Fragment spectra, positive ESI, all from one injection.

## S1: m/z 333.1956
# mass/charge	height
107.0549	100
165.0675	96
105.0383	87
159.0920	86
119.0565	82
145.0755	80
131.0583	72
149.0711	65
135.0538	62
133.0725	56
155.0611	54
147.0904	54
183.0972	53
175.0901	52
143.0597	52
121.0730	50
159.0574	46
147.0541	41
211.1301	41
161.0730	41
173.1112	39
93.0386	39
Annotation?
Small ions: 159.0920 C10H11N2+. Often a marker: 159.0920 (tryptophan immonium); isomers are possible. No confident formula. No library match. Elutes at 5.0 min.

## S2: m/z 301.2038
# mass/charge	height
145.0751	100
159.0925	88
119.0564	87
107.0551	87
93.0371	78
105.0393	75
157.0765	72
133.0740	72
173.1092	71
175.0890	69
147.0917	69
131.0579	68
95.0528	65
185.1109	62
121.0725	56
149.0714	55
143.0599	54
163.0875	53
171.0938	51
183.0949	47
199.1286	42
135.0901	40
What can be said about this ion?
Small ions: 157.0765 C10H9N2+, 147.0917 C9H11N2+, 143.0599 C9H7N2+. No confident formula. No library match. Elutes at 5.4 min.

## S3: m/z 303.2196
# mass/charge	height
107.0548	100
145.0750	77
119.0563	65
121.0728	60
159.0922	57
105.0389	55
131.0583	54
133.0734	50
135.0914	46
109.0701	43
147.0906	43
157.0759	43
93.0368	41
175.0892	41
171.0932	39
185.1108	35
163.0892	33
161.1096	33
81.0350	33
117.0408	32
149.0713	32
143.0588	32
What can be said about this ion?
Small ions: 157.0759 C10H9N2+, 135.0914 C8H11N2+. No confident formula. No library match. Elutes at 5.0 min.

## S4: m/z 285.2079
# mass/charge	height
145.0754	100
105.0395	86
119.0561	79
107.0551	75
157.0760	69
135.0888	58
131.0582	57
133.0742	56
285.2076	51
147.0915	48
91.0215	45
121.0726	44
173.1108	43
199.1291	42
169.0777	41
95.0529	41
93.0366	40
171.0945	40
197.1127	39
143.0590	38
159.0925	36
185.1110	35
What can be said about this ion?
Small ions: 157.0760 C10H9N2+, 147.0915 C9H11N2+. No confident formula. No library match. Elutes at 5.4 min.

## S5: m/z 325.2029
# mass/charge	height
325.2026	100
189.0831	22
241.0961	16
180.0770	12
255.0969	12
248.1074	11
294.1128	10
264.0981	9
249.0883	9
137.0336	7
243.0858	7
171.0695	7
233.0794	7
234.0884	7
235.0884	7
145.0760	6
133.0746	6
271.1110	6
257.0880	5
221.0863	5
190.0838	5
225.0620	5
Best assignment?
Tentative composition C18H29O5+. Possibly formed in the source. Elutes at 5.6 min.

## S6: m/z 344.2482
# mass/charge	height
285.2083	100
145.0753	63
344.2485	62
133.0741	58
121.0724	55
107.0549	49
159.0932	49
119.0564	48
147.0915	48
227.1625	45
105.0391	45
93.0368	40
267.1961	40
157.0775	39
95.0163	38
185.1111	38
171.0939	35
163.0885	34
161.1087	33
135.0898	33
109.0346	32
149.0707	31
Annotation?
No confident formula. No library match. Elutes at 5.6 min.

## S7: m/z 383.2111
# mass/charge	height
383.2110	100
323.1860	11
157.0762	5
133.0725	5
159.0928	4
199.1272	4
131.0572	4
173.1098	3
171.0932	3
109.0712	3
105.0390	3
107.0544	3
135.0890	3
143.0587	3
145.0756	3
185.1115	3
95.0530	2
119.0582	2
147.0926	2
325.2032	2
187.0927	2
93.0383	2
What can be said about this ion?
Small ions: 157.0762 C10H9N2+, 145.0756 C9H9N2+. No confident formula. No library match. Elutes at 5.9 min.

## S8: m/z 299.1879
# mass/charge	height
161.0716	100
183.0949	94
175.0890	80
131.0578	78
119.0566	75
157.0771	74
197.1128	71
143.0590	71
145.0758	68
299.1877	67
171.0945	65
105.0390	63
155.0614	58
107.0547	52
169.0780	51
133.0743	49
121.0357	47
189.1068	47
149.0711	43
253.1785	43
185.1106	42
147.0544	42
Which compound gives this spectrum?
Small ions: 145.0758 C9H9N2+. No confident formula. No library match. Elutes at 5.7 min.

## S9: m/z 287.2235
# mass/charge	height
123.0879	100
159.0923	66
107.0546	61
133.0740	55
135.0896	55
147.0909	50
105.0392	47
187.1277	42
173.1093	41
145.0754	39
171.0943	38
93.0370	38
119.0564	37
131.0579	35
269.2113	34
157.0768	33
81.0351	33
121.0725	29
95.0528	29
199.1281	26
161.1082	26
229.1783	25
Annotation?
Mass differences fit H2O to 269.2113. No confident formula. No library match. Elutes at 5.0 min.

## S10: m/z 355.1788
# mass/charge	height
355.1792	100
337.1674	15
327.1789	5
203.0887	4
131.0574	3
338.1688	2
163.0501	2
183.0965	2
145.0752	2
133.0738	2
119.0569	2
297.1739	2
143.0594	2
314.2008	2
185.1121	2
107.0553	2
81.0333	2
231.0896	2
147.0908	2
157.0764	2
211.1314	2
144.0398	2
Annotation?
Mass differences fit H2O to 337.1674. Small ions: 157.0764 C10H9N2+, 81.0333 C5H5O+. No confident formula. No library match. Elutes at 5.5 min.

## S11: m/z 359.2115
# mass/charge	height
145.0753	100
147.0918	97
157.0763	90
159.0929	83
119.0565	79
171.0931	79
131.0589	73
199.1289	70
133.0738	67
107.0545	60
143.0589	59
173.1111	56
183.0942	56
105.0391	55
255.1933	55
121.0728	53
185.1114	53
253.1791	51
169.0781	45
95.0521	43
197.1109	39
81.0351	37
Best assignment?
Small ions: 157.0763 C10H9N2+, 147.0918 C9H11N2+. No confident formula. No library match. Elutes at 5.9 min.

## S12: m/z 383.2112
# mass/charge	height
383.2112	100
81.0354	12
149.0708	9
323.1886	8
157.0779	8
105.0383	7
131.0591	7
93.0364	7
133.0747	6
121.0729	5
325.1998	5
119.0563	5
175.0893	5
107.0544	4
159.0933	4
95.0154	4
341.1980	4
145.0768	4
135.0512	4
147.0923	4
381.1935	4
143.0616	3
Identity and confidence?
Mass differences fit C2H4O2 to 323.1886. No confident formula. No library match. Elutes at 5.3 min.

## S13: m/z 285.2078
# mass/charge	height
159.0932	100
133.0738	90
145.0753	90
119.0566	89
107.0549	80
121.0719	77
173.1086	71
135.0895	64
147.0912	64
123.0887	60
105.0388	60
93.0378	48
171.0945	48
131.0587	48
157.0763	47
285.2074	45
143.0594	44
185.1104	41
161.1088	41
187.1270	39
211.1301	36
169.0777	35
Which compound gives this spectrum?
Small ions: 157.0763 C10H9N2+, 147.0912 C9H11N2+. No confident formula. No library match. Elutes at 5.0 min.

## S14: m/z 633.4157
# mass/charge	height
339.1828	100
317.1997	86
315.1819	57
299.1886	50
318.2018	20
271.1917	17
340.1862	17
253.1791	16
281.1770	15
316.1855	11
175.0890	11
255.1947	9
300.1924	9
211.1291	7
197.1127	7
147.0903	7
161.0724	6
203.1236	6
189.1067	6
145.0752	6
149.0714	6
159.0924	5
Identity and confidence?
The ion is C40H57O6+. This ion alone may not settle the call. Elutes at 5.7 min.

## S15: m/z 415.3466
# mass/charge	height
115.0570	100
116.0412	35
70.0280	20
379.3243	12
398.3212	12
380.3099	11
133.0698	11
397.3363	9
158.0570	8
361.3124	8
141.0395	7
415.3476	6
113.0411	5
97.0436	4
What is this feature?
Mass differences fit H2O + NH3 to 380.3099, 2 H2O to 379.3243. No confident formula. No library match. Elutes at 5.1 min.

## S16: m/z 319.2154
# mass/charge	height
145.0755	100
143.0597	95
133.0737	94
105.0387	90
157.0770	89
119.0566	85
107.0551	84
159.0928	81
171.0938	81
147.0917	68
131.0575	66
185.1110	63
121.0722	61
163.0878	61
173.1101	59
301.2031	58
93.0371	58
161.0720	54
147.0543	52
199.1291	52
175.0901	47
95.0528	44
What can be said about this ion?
Small ions: 147.0917 C9H11N2+, 145.0755 C9H9N2+. No confident formula. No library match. Elutes at 4.9 min.

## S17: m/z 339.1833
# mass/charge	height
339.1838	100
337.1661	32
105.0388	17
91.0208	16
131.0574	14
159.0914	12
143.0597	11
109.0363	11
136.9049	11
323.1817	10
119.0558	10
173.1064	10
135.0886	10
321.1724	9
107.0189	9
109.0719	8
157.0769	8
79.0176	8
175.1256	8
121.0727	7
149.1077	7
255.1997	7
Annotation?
Mass differences fit H2O to 321.1724. Small ions: 159.0914 C10H11N2+, 149.1077 C9H13N2+, 79.0176 C5H3O+. Often a marker: 159.0914 (tryptophan immonium); isomers are possible. No confident formula. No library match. Elutes at 5.1 min.

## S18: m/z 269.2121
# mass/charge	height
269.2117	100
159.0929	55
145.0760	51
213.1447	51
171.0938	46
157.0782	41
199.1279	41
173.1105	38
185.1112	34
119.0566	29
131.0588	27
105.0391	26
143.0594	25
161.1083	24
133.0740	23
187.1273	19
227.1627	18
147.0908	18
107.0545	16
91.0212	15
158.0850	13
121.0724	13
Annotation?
No confident formula. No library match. Elutes at 5.3 min.

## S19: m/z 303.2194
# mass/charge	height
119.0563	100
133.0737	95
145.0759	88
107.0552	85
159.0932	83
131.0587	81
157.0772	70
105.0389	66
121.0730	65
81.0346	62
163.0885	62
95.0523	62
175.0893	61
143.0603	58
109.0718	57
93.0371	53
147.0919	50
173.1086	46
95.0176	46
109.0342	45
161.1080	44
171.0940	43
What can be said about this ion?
Small ions: 147.0919 C9H11N2+, 145.0759 C9H9N2+, 143.0603 C9H7N2+. No confident formula. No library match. Elutes at 5.5 min.

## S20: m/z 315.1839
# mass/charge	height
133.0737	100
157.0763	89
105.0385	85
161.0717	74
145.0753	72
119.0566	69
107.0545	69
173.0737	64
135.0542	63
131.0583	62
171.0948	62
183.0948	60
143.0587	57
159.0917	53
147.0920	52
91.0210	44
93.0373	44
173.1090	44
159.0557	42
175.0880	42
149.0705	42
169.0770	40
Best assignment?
Small ions: 159.0917 C10H11N2+, 157.0763 C10H9N2+, 147.0920 C9H11N2+. Often a marker: 159.0917 (tryptophan immonium); isomers are possible. No confident formula. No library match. Elutes at 5.0 min.

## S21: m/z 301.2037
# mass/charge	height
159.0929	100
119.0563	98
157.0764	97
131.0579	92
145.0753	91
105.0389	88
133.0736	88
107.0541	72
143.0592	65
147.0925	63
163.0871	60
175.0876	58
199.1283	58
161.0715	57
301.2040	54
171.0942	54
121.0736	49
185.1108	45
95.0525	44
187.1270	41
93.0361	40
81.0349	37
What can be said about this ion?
Small ions: 157.0764 C10H9N2+. No confident formula. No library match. Elutes at 4.9 min.

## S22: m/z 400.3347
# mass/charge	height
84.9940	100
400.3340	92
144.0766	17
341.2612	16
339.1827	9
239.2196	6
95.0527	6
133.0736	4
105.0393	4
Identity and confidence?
Mass differences fit C3H9N to 341.2612. Small ions: 144.0766 C5H10N3O2+. No confident formula. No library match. Elutes at 5.9 min.

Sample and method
Species: Lobophytum sp.
Acquired on: maXis
Study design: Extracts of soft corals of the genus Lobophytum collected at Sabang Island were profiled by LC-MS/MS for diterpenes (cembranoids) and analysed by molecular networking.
Material: soft coral extract
Data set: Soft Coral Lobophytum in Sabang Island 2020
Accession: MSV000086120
